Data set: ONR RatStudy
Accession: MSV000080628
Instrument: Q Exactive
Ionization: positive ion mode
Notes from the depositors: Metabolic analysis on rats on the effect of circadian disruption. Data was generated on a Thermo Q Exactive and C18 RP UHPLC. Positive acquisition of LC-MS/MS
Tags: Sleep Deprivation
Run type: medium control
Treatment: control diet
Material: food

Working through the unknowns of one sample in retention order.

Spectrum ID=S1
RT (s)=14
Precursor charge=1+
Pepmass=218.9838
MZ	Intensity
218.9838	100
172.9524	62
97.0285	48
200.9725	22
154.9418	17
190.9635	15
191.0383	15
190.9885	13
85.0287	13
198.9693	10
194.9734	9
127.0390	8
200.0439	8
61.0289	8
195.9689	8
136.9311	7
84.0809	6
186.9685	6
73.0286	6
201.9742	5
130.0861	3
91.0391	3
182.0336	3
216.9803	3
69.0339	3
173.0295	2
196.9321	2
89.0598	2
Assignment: Likely iron adduct ion: FeC6H8N2O2Na+. Confidence 0.70.

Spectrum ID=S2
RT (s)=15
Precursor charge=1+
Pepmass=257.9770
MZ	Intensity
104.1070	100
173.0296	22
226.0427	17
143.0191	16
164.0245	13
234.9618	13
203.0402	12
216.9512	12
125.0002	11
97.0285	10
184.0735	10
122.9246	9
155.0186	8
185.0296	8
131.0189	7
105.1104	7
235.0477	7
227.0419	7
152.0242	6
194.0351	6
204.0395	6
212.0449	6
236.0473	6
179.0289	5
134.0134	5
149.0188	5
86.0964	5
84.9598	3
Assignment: Reads as inorganic or metal-containing ion. A better scan would help confirm this. Confidence 0.74.

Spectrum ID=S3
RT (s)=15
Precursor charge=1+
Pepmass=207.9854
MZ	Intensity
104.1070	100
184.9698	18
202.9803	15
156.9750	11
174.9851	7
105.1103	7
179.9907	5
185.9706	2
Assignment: Reads as inorganic or metal-containing ion. Confidence 0.80.

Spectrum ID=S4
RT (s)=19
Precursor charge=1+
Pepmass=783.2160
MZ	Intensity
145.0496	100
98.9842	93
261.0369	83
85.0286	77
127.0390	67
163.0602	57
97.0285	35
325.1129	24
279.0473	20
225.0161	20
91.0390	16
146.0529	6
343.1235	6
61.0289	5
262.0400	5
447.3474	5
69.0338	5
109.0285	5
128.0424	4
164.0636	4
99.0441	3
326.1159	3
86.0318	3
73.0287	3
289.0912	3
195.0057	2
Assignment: Small ions: 97.0285 C5H5O2+, 91.0390 C3H7O3+, 85.0286 C4H5O2+, 61.0289 C2H5O2+.

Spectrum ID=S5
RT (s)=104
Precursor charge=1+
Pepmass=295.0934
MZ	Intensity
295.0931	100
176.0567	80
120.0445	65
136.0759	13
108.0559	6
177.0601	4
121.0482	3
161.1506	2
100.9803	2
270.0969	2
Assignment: Main product ions: 176.0567 C7H6N5O+, 120.0445 C7H6NO+, 108.0559 C5H6N3+. Composition C14H11N6O2+; not identified further. Confidence 0.97.
Ranked candidates for C14H12N6O3 [M+H-H2O]+: 0.30 Pteroic acid, Nc1nc(O)c2nc(CNc3ccc(C(=O)O)cc3)cnc2n1; 0.70 something else

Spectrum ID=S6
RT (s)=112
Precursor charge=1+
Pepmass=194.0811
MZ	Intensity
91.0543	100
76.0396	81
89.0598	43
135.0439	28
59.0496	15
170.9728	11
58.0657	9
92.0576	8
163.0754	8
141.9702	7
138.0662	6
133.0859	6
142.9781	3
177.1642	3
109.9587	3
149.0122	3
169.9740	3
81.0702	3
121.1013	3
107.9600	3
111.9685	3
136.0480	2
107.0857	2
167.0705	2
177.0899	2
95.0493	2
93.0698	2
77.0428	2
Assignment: Fragment formulas: 135.0439 C8H7O2+, 91.0543 C7H7+, 89.0598 C4H9O2+, 76.0396 C2H6NO2+. [M+H]+ of C10H11NO3, probably Phenylacetylglycine, O=C(O)CNC(=O)Cc1ccccc1. Class: Carboxylic acids and derivatives. Confidence 0.88.
Ranked candidates for C10H11NO3 [M+H]+: 0.88 Phenylacetylglycine, O=C(O)CNC(=O)Cc1ccccc1; 0.12 something else

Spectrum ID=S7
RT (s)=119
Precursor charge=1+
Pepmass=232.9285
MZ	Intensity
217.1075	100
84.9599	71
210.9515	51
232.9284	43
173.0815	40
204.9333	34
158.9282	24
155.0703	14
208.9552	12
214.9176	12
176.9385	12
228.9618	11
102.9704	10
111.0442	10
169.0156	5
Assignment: Reads as inorganic or metal-containing ion. Confidence 0.80.

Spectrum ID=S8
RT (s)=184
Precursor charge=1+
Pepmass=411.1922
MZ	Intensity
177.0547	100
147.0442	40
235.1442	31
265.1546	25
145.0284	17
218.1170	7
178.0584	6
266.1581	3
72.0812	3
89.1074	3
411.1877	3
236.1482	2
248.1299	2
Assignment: [M+H]+ of C23H26N2O5, probably COc1cc(C=CC(=O)NCCCCNC(=O)C=Cc2ccc(O)cc2)ccc1O. Confidence 0.71.
Ranked candidates for C23H26N2O5 [M+H]+: 0.71 COc1cc(C=CC(=O)NCCCCNC(=O)C=Cc2ccc(O)cc2)ccc1O; 0.04 Coumaroyl feruloylputrescine, COc1cc(C=CC(=O)N(CCCCN)C(=O)C=Cc2ccc(O)cc2)ccc1O; 0.25 something else

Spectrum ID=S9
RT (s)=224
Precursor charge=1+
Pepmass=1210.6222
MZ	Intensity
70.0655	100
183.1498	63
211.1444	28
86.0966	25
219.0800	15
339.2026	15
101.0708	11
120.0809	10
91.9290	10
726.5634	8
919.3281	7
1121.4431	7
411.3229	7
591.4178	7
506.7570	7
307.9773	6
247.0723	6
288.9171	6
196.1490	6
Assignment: Small ions: 120.0809 C8H10N+, 101.0708 C4H9N2O+, 86.0966 C5H12N+, 70.0655 C4H8N+. Possible markers: 86.0966 (leucine or isoleucine immonium), 70.0655 (proline immonium).

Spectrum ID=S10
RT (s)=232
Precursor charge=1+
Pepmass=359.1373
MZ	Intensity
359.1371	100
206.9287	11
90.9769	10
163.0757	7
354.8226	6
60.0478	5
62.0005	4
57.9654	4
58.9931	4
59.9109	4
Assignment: Composition C20H20N2NaO3+; not identified further. This ion alone may not settle the call.

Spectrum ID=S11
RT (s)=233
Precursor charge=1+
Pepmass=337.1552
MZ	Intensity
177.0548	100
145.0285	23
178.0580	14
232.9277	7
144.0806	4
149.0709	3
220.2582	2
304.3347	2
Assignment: Fragment formulas: 177.0548 C10H9O3+, 145.0285 C9H5O2+, 144.0806 C10H10N+. [M+H]+ of C20H20N2O3, probably COc1cc(C=CC(=O)NCCc2c[nH]c3ccccc23)ccc1O. Confidence 0.75.
Ranked candidates for C20H20N2O3 [M+H]+: 0.75 COc1cc(C=CC(=O)NCCc2c[nH]c3ccccc23)ccc1O; 0.25 something else

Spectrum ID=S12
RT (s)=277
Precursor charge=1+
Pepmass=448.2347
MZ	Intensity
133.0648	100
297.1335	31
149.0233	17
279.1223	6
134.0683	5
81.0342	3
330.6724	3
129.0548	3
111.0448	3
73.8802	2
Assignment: Ion C24H34NO7+, likely [M+NH4]+ of C24H30O7; structure open. Class: Benzene and substituted derivatives. Confidence 0.89.

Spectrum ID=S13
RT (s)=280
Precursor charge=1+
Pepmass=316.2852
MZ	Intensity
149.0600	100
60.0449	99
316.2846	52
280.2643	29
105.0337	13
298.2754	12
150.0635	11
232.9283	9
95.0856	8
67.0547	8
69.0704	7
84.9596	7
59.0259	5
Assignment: Ion C18H38NO3+, likely [M+H]+ of C18H37NO3; structure open. Confidence 0.94.
Ranked candidates for C18H37NO3 [M+H]+: 0.14 Prosopine, CC(O)CCCCCCCCCCC1CCC(O)C(CO)N1; 0.04 2-(hydroxymethyl)-5-tridecylpyrrolidine-3,4-diol, CCCCCCCCCCCCCC1NC(CO)C(O)C1O; 0.82 something else

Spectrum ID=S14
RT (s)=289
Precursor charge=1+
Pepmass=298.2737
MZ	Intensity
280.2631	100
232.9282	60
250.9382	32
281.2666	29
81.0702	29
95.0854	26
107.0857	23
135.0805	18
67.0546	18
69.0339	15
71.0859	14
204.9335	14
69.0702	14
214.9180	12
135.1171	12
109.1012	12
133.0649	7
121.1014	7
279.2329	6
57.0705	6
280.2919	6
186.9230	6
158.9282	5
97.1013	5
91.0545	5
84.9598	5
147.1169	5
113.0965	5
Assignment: Best ion formula, uncertain: C18H36NO2+. Confidence 0.63.

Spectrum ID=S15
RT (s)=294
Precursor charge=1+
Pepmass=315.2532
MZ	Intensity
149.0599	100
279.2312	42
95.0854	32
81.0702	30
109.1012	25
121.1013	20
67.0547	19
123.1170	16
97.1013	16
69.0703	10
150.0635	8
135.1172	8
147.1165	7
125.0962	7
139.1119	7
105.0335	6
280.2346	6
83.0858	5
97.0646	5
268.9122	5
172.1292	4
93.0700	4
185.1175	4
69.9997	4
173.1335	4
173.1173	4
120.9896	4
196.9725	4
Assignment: Ion C18H35O4+, likely [M+H]+ of C18H34O4; structure open. Class: Fatty Acyls. Confidence 0.74.

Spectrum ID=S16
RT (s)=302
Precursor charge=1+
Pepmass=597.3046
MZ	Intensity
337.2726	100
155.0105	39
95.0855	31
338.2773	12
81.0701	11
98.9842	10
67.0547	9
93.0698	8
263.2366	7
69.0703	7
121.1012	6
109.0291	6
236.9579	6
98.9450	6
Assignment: Tentatively the lipid LPI 18:2 (C27H49O12P, [M+H]+). Confidence 0.62.
